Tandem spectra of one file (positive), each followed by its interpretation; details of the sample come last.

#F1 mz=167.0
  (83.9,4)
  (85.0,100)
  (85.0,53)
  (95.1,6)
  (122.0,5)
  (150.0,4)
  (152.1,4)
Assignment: Reads as inorganic or metal-containing ion. tR 0.4 min.

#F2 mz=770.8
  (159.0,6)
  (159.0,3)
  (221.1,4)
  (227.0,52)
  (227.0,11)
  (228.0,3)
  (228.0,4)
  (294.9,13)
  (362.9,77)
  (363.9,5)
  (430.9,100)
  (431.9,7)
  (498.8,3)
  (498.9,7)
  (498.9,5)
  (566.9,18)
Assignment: Probably not a sample metabolite as such: salt cluster ion, C11H7O18F6Na10+. tR 0.4 min.

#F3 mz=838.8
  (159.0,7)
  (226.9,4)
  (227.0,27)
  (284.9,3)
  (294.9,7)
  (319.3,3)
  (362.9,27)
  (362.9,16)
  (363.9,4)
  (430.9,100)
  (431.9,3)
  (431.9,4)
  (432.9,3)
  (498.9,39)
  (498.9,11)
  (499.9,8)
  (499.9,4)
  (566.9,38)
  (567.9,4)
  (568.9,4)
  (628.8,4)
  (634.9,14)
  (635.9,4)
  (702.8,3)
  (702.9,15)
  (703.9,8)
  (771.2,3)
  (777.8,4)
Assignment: Probably not a sample metabolite as such: salt cluster ion, C12H8O20F6Na11+. tR 0.4 min.

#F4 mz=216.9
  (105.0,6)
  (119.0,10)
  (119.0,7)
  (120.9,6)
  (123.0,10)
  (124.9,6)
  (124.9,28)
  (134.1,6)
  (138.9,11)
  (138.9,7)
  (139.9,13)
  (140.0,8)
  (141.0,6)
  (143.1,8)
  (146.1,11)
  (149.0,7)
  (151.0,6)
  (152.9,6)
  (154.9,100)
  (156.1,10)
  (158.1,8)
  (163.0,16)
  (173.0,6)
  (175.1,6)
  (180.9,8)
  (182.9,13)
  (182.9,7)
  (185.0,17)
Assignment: Reads as inorganic or metal-containing ion. tR 0.5 min.

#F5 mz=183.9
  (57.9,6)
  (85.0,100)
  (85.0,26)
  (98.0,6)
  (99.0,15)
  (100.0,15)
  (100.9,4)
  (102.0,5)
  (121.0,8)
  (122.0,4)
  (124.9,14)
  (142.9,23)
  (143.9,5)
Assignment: Reads as inorganic or metal-containing ion. tR 2.1 min.

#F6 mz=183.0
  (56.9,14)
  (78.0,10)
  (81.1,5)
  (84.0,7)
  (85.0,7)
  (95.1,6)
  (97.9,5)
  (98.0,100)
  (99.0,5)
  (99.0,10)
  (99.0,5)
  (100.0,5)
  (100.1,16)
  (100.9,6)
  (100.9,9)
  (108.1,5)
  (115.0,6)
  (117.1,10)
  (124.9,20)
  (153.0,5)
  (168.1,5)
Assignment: Reads as inorganic or metal-containing ion. A better scan would help confirm this. tR 3.9 min.

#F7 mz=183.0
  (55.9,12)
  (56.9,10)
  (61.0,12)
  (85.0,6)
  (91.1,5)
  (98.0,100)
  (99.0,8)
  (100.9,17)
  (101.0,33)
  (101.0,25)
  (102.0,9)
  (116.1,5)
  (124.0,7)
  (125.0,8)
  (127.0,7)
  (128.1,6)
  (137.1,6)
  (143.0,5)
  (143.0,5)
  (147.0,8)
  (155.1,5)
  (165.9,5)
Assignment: Reads as inorganic or metal-containing ion. tR 5.1 min.

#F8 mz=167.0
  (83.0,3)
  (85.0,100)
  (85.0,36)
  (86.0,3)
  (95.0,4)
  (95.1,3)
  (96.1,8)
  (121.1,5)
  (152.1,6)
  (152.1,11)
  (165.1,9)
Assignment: Reads as inorganic or metal-containing ion. A better scan would help confirm this. tR 7.5 min.

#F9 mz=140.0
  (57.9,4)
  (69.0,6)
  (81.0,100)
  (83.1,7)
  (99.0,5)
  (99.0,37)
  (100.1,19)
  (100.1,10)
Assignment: Reads as inorganic or metal-containing ion. tR 9.1 min.

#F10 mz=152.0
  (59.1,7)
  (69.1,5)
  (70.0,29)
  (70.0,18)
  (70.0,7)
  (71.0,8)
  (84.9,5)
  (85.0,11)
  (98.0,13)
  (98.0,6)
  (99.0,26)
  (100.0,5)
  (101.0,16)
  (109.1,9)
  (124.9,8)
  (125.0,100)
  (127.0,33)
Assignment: Reads as inorganic or metal-containing ion. tR 9.7 min.

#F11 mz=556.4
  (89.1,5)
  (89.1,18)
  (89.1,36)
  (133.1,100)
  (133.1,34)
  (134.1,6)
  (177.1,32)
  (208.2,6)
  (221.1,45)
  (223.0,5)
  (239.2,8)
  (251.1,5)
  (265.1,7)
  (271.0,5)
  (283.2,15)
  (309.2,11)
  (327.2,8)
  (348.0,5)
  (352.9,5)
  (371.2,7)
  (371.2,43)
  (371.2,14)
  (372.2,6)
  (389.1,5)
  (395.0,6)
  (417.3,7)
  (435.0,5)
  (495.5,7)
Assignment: Best ion formula, uncertain: C31H58NO7+. A better scan would help confirm this. tR 10.5 min.

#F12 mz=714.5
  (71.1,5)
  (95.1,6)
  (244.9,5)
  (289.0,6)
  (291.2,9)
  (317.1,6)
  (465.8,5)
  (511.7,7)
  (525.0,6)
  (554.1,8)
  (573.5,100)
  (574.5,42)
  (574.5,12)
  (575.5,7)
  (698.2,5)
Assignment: Likely the lipid PE 34:3 (C39H72NO8P, [M+H]+). tR 10.7 min.

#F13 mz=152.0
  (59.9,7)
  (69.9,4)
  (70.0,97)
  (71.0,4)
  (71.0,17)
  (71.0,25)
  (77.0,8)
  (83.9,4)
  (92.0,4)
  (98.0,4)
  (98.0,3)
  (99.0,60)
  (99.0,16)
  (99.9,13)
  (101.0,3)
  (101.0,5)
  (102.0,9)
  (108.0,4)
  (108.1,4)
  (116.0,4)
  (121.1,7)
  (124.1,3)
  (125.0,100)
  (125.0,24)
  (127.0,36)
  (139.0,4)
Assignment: Reads as inorganic or metal-containing ion. tR 10.8 min.

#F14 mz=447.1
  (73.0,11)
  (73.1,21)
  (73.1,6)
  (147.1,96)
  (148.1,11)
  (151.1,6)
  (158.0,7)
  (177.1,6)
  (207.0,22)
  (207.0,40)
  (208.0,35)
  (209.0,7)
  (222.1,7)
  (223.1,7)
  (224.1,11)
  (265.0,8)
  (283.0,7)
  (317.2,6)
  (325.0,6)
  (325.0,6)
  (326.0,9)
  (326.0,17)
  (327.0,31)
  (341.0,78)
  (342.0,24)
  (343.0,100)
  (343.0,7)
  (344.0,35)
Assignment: Reads as siloxane background ion. A better scan would help confirm this. tR 11.0 min.

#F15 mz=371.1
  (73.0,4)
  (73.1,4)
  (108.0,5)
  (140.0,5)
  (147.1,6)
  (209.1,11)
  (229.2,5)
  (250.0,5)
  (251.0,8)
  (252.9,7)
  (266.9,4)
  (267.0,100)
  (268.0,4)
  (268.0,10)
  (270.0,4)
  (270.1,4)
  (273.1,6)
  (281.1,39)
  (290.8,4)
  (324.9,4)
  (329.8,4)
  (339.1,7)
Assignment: Reads as siloxane background ion. A better scan would help confirm this. tR 11.0 min.

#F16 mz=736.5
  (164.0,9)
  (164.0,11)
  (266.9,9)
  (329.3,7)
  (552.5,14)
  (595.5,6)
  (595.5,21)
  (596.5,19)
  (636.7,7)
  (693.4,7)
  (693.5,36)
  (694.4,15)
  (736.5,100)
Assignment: Best ion formula, uncertain: C39H72NNaO8P+. Another ion of the same compound would help confirm this. tR 11.8 min.

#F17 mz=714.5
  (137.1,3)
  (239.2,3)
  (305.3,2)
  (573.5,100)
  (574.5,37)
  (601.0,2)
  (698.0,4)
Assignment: A weak lead: PE 34:3, C39H72NO8P, [M+H]+. tR 11.8 min.

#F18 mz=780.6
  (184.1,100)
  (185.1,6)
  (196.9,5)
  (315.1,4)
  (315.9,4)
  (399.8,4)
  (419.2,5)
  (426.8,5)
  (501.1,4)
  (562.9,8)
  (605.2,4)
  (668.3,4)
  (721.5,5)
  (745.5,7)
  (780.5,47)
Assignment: Likely formula C44H78NO8P ([M+H]+, ion C44H79NO8P+). tR 12.1 min.

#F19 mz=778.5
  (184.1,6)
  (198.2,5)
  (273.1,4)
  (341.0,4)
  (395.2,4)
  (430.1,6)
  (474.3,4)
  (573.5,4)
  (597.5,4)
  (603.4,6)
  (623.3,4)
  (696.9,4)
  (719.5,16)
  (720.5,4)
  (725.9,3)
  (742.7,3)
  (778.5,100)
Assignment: Best ion formula, uncertain: C42H78NNaO8P+. Another ion of the same compound would help confirm this. tR 12.9 min.

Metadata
Study design: Root exudates of about 19 cover crop species were profiled by untapped LC-MS/MS in data-dependent acquisition mode. Each species has about three replicates, alongside pooled QC and blank samples. The design supports comparing exudate profiles between species.
Run type: blank
Project: CoverCrop RootExudates LCMS/MS DDA
